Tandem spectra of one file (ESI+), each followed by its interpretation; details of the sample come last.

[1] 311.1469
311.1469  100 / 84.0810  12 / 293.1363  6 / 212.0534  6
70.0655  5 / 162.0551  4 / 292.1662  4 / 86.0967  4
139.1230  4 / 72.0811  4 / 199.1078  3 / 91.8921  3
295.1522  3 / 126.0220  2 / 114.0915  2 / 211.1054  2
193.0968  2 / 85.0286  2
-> Losses from the precursor: H2O to 293.1363. By mass alone: 139.1230 C8H15N2+, 114.0915 C6H12NO+, 86.0967 C5H12N+, 85.0286 C4H5O2+, 84.0810 C5H10N+, 72.0811 C4H10N+, 70.0655 C4H8N+. Often a marker: 86.0967 (leucine or isoleucine immonium), 84.0810 (lysine or pipecolate immonium), 70.0655 (proline immonium); isomers are possible. No confident formula. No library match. Retention time: 2.0 min.

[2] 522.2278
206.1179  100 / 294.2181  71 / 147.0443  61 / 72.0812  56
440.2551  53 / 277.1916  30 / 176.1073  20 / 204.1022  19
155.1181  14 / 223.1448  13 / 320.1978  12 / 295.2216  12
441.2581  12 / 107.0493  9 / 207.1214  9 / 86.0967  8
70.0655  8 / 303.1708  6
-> By mass alone: 155.1181 C8H15N2O+, 107.0493 C7H7O+, 86.0967 C5H12N+, 72.0812 C4H10N+, 70.0655 C4H8N+. Candidate ion formulas, none certain: C25H36N3O7S+ (score 0.41, explains 96%). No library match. Retention time: 2.0 min.

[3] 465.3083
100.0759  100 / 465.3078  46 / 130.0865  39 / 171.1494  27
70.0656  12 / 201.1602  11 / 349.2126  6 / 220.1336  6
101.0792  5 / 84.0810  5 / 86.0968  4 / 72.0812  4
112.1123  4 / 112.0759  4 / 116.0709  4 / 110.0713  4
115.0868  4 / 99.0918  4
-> Likely formula C24H40N4O5 ([M+H]+, ion C24H41N4O5+). Confidence 0.75. Retention time: 2.0 min.
Assigned peaks: 70.0656 C4H8N+; 72.0812 C4H10N+; 84.0810 C5H10N+; 86.0968 C5H12N+; 100.0759 C5H10NO+; 112.1123 C7H14N+; 130.0865 C6H12NO2+; 171.1494 C9H19N2O+; 201.1602 C10H21N2O2+; 220.1336 C13H18NO2+; 349.2126 C19H29N2O4+; 465.3078 C24H41N4O5+ precursor
Possible structures for C24H40N4O5 [M+H]+ (probability): CC(=O)NCCCNCCCCN(CCCNC(=O)C(C)O)C(=O)CCc1ccc(O)cc1 (in silico) (0.11); not listed (0.89)

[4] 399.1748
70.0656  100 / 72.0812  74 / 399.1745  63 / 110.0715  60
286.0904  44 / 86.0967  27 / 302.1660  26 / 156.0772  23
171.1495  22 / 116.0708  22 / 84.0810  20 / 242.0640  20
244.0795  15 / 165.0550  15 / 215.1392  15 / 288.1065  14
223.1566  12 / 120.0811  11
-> Likely formula C16H28N2O8 ([M+Na]+, ion C16H28N2NaO8+). Another ion of the same compound would help confirm this. Confidence 0.75. Retention time: 2.0 min.
Assigned peaks: 70.0656 C4H8N+; 72.0812 C4H10N+; 84.0810 C5H10N+; 86.0967 C5H12N+; 116.0708 C5H10NO2+; 120.0811 C8H10N+; 165.0550 C9H9O3+; 171.1495 C9H19N2O+; 215.1392 C10H19N2O3+; 223.1566 C13H21NO2+•; 242.0640 C8H13NNaO6+; 244.0795 C8H15NNaO6+; 286.0904 C10H17NNaO7+; 288.1065 C10H19NNaO7+; 399.1745 C16H28N2NaO8+ precursor

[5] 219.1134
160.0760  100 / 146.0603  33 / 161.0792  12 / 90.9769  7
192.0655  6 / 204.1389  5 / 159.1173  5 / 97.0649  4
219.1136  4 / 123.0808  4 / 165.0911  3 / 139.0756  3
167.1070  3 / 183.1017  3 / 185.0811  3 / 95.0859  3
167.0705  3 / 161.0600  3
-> Tentatively N-Acetylserotonin, CC(=O)NCCc1c[nH]c2ccc(O)cc12 or a related isomer (C12H14N2O2, [M+H]+). Confidence 0.58. Retention time: 2.0 min.
Assigned peaks: 97.0649 C6H9O+; 146.0603 C9H8NO+; 160.0760 C10H10NO+; 219.1136 C12H15N2O2+ precursor

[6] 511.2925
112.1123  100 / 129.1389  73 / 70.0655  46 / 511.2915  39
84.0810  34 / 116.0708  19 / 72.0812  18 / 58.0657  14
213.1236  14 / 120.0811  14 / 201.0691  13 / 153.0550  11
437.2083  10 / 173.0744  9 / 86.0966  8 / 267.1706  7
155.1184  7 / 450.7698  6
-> Best ion formula, uncertain: C28H39N4O5+. Confidence 0.66. Retention time: 2.0 min.
Assigned peaks: 58.0657 C3H8N+; 70.0655 C4H8N+; 72.0812 C4H10N+; 84.0810 C5H10N+; 86.0966 C5H12N+; 112.1123 C7H14N+; 116.0708 C5H10NO2+; 120.0811 C8H10N+; 129.1389 C7H17N2+; 153.0550 C8H9O3+; 155.1184 C8H15N2O+; 213.1236 C10H17N2O3+; 267.1706 C14H23N2O3+; 437.2083 C25H29N2O5+; 511.2915 C28H39N4O5+ precursor

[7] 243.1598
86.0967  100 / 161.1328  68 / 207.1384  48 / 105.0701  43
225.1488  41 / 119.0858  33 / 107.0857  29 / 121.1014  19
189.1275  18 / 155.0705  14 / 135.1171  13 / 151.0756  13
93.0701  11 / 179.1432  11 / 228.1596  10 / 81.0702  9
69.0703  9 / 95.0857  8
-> Losses from the precursor: H2O to 225.1488, 2 H2O to 207.1384, 3 H2O to 189.1275, CH2O2 + H2O to 179.1432. By mass alone: 155.0705 C8H11O3+, 135.1171 C10H15+, 107.0857 C8H11+, 95.0857 C7H11+, 93.0701 C7H9+, 86.0967 C5H12N+, 81.0702 C6H9+, 69.0703 C5H9+. Often a marker: 86.0967 (leucine or isoleucine immonium); isomers are possible. No confident formula. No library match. Retention time: 2.0 min.

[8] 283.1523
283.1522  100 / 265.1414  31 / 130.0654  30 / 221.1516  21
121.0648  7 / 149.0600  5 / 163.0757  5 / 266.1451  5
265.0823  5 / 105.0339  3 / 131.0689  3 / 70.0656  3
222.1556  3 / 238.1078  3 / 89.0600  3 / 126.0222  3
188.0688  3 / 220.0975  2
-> Likely formula C13H24O5 ([M+Na]+, ion C13H24NaO5+). Confidence 0.71. Retention time: 2.0 min.
Assigned peaks: 89.0600 C4H9O2+; 105.0339 C7H5O+; 121.0648 C8H9O+; 149.0600 C9H9O2+; 163.0757 C10H11O2+; 221.1516 C12H22NaO2+; 265.1414 C13H22NaO4+; 283.1522 C13H24NaO5+ precursor

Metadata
Organism: Mus musculus
Mass spectrometer: Q Exactive
Study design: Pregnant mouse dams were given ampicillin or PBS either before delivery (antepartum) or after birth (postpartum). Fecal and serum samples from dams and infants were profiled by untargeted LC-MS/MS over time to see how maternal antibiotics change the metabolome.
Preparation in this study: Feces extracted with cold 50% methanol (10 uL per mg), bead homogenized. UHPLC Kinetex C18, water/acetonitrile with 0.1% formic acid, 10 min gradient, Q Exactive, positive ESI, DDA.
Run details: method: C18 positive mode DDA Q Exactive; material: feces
Data set: Maternal Infant Mouse Antibiotics
Tags: antibiotics, milk
